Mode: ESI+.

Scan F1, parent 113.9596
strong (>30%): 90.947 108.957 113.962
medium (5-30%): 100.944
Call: Reads as inorganic or metal-containing ion. Eluted at 12.3 min.

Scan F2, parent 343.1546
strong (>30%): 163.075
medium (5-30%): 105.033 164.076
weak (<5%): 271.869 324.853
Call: [M+H]+ of C20H22O5; probably Di(propylene glycol) dibenzoate, CC(COCC(C)OC(=O)c1ccccc1)OC(=O)c1ccccc1 or a near isomer. Class: Benzene and substituted derivatives. A better scan would help confirm this. Eluted at 12.3 min.
Peak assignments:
- 105.033 = C7H5O+
- 163.075 = C10H11O2+ (loss of C10H12O3)
Structure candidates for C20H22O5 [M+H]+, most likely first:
- Di(propylene glycol) dibenzoate, CC(COCC(C)OC(=O)c1ccccc1)OC(=O)c1ccccc1 39%
- 2-(2-benzoyloxypropoxy)propyl benzoate, CC(COC(=O)c1ccccc1)OCC(C)OC(=O)c1ccccc1 9%
- 3-(3-benzoyloxypropoxy)propyl benzoate, O=C(OCCCOCCCOC(=O)c1ccccc1)c1ccccc1 8%
- 2-(1-benzoyloxypropan-2-yloxy)propyl benzoate, CC(COC(=O)c1ccccc1)OC(C)COC(=O)c1ccccc1 7%
- other 37%

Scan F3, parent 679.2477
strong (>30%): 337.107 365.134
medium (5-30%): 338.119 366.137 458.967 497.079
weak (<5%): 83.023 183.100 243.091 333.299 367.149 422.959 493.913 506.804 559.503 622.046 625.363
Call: Best ion formula, uncertain: C35H35N8O5S+. A better scan would help confirm this. Eluted at 12.6 min.
Peak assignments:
- 497.079 = C23H13N8O4S+ (loss of C12H22O)
Structure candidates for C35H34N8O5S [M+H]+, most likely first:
- [C-]#[N+]C(=Cc1cc2c(s1)-c1ccc(N(C)CCOC(=O)NCc3ccc(COc4nc(N)nc5nc[nH]c45)cc3)cc1C2(C)C)C(=O)OC 21%
- COC(=O)C(C#N)=Cc1cc2c(s1)-c1ccc(N(C)CCOC(=O)NCc3ccc(COc4nc(N)nc5nc[nH]c45)cc3)cc1C2(C)C 10%
- other 69%

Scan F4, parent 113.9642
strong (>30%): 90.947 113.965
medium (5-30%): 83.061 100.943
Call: Likely iron adduct ion: FeC2H4NO+. A better scan would help confirm this. Eluted at 12.3 min.

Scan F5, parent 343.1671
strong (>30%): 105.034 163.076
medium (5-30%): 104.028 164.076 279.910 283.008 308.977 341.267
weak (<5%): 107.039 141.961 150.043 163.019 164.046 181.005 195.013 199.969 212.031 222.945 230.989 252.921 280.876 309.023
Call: Best ion formula, uncertain: C19H23N2O4+. A better scan would help confirm this. Eluted at 12.7 min.
Peak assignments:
- 105.034 = C7H5O+
- 163.076 = C10H11O2+ (loss of C9H12N2O2)

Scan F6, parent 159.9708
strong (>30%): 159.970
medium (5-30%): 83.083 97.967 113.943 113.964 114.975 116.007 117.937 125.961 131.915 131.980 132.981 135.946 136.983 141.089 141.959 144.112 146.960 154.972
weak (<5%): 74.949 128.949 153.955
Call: Reads as inorganic or metal-containing ion. Eluted at 12.0 min.

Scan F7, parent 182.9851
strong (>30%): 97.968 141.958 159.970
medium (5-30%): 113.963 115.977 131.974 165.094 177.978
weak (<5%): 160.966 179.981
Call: Reads as inorganic or metal-containing ion. Eluted at 12.0 min.

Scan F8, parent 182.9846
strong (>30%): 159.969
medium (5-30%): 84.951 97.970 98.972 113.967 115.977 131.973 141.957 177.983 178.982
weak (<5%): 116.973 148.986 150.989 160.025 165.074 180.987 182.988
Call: Reads as inorganic or metal-containing ion. Eluted at 13.0 min.

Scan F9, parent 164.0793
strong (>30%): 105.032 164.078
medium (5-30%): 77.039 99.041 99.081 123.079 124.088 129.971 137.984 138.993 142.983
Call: By mass alone: 99.081 C6H11O+. No confident formula. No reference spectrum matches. Eluted at 12.5 min.

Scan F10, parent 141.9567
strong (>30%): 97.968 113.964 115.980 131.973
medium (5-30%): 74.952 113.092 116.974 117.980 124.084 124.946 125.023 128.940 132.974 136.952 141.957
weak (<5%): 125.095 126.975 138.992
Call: Reads as inorganic or metal-containing ion. Eluted at 12.0 min.

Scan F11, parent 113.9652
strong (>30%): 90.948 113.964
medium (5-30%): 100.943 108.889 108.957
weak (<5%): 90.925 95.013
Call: Likely iron adduct ion: FeC2H4NO+. Eluted at 11.8 min.

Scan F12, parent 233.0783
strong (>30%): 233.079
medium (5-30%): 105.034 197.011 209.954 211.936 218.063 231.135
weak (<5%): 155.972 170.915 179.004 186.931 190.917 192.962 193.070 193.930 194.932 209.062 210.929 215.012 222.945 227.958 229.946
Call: Best ion formula, uncertain: C11H14NaO4+. A better scan would help confirm this. Eluted at 11.9 min.

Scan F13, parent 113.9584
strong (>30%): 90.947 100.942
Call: Reads as inorganic or metal-containing ion. A better scan would help confirm this. Eluted at 12.4 min.

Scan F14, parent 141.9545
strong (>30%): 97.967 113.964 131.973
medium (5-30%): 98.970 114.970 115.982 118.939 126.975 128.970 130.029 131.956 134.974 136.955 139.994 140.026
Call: Reads as inorganic or metal-containing ion. Eluted at 12.0 min.

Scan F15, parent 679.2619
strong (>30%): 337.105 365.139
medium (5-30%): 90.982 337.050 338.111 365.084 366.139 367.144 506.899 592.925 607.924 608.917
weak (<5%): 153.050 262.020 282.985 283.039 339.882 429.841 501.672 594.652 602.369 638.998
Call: Ranked ion formulas (unconfirmed): C37H40N2NaO9+, score 0.13. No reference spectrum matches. Eluted at 12.4 min.

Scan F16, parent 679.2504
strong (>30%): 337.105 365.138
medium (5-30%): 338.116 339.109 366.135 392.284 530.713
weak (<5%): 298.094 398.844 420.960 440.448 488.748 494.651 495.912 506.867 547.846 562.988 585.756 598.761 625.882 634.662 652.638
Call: Ranked ion formulas (unconfirmed): C27H43N4O14S+, score 0.19. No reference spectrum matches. Eluted at 12.2 min.

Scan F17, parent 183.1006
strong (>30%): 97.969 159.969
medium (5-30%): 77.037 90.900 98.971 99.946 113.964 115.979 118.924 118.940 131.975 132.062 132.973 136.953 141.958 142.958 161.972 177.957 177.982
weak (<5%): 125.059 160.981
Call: Reads as inorganic or metal-containing ion. Eluted at 13.0 min.

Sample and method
Sample origin: Homo sapiens
MS platform: maXis
Sample metadata: material: feces
Study: Danone fermentation study
